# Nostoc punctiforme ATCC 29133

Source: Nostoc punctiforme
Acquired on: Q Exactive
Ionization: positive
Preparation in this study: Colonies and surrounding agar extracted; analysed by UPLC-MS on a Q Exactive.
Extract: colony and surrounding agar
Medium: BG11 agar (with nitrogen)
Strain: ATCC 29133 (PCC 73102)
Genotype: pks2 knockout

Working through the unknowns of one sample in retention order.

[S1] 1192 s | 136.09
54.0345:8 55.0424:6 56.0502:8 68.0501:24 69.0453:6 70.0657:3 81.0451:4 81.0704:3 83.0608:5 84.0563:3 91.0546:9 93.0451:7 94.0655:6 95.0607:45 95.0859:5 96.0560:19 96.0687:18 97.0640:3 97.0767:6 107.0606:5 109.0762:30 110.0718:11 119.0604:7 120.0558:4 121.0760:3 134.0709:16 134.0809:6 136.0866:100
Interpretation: Low-mass fragments fit 95.0859 C7H11+, 91.0546 C7H7+, 81.0704 C6H9+.

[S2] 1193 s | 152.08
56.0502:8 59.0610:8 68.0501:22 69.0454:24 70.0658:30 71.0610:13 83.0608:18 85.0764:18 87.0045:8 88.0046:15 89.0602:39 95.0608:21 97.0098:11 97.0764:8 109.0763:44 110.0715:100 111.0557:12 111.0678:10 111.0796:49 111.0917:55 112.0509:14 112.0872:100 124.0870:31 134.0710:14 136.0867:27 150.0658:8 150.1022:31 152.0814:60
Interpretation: Low-mass fragments fit 124.0870 C6H10N3+, 112.0872 C5H10N3+, 110.0715 C5H8N3+, 89.0602 C4H9O2+, 70.0658 C4H8N+.

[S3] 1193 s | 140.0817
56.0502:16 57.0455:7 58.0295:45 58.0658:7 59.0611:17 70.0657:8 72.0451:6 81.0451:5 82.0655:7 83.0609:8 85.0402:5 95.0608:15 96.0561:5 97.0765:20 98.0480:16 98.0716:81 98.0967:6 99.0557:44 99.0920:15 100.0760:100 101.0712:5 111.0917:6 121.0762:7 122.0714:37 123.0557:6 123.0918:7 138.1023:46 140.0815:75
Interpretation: Low-mass fragments fit 122.0714 C6H8N3+, 99.0557 C4H7N2O+, 98.0716 C4H8N3+, 97.0765 C5H9N2+, 59.0611 C2H7N2+.

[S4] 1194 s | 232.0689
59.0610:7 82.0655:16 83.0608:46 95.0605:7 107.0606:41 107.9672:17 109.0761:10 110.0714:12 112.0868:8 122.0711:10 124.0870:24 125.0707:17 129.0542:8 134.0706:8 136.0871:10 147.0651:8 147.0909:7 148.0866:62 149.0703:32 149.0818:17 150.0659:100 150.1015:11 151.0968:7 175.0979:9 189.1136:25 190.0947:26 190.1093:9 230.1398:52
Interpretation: Low-mass fragments fit 124.0870 C6H10N3+, 110.0714 C5H8N3+, 107.0606 C6H7N2+, 83.0608 C4H7N2+, 82.0655 C5H8N+.

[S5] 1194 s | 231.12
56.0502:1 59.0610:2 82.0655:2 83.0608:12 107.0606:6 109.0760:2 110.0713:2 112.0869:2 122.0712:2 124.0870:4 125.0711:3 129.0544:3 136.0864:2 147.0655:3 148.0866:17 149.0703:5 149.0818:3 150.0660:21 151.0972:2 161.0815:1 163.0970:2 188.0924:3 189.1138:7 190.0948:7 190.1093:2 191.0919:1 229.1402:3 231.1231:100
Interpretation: Low-mass fragments fit 125.0711 C6H9N2O+, 124.0870 C6H10N3+, 110.0713 C5H8N3+, 107.0606 C6H7N2+, 82.0655 C5H8N+.

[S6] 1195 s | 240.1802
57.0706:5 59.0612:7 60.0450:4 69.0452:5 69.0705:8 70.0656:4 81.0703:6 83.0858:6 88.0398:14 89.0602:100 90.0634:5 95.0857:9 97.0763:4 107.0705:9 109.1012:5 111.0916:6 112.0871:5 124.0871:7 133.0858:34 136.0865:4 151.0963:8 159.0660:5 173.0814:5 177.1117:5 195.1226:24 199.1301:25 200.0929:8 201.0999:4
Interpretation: Low-mass fragments fit 124.0871 C6H10N3+, 111.0916 C6H11N2+, 107.0705 C4H11O3+, 95.0857 C7H11+, 69.0705 C5H9+.

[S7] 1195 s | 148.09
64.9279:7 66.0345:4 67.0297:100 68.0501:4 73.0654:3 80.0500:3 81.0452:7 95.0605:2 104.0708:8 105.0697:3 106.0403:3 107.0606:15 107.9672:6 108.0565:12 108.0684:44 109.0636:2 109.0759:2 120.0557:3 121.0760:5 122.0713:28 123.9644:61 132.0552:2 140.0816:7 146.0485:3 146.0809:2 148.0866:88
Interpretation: Not annotated.

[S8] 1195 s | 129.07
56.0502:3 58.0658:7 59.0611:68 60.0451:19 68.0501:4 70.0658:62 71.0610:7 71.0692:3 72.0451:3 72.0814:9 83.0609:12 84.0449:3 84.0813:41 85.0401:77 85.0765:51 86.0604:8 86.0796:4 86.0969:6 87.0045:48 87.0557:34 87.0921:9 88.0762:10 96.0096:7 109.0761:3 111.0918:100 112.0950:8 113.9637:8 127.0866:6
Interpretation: Not annotated.

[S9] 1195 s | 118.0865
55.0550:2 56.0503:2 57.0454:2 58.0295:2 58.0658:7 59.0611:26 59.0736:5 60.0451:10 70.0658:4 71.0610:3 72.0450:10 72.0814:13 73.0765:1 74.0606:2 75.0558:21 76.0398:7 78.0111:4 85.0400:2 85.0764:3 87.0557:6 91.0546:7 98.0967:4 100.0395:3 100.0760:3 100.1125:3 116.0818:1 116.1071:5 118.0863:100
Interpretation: Low-mass fragments fit 75.0558 C2H7N2O+, 72.0814 C4H10N+, 72.0450 C3H6NO+, 60.0451 C2H6NO+, 59.0611 C2H7N2+.

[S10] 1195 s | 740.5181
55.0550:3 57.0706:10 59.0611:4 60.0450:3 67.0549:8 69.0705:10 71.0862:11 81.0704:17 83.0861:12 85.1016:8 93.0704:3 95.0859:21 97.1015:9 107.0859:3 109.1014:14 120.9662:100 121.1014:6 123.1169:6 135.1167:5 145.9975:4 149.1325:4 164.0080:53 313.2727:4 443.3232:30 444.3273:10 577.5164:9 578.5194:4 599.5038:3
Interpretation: Low-mass fragments fit 109.1014 C8H13+, 95.0859 C7H11+, 83.0861 C6H11+, 81.0704 C6H9+, 71.0862 C5H11+.

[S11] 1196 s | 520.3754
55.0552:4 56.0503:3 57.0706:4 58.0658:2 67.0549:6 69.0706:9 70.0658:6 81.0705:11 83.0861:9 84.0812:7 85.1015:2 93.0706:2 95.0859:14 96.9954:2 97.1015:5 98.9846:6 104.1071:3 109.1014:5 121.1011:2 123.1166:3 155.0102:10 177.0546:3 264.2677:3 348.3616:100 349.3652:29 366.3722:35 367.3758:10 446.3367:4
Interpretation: Low-mass fragments fit 95.0859 C7H11+, 84.0812 C5H10N+, 83.0861 C6H11+, 81.0705 C6H9+, 69.0706 C5H9+.

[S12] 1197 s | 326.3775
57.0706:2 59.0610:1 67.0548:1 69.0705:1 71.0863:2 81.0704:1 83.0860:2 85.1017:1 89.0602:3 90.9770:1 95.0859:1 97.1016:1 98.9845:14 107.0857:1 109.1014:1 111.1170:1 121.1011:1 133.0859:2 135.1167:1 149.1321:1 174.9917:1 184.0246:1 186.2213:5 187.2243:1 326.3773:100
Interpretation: Low-mass fragments fit 95.0859 C7H11+, 89.0602 C4H9O2+, 83.0860 C6H11+, 71.0863 C5H11+, 69.0705 C5H9+.

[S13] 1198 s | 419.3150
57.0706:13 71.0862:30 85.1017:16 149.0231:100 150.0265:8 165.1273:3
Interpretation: Low-mass fragments fit 85.1017 C6H13+, 71.0862 C5H11+.

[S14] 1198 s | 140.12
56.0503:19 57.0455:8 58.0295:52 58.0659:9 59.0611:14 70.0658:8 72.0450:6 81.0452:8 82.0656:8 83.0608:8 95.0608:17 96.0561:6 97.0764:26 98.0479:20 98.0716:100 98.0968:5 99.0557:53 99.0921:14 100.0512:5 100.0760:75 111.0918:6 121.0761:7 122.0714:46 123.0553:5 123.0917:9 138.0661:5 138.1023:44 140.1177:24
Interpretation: Low-mass fragments fit 99.0921 C5H11N2+, 98.0716 C4H8N3+, 97.0764 C5H9N2+, 95.0608 C5H7N2+, 59.0611 C2H7N2+.

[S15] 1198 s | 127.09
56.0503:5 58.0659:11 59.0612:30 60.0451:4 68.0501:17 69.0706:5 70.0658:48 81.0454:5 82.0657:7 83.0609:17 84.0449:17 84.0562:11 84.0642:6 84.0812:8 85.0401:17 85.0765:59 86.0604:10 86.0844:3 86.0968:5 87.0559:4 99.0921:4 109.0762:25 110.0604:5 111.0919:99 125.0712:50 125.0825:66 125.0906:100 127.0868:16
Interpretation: Unassigned.
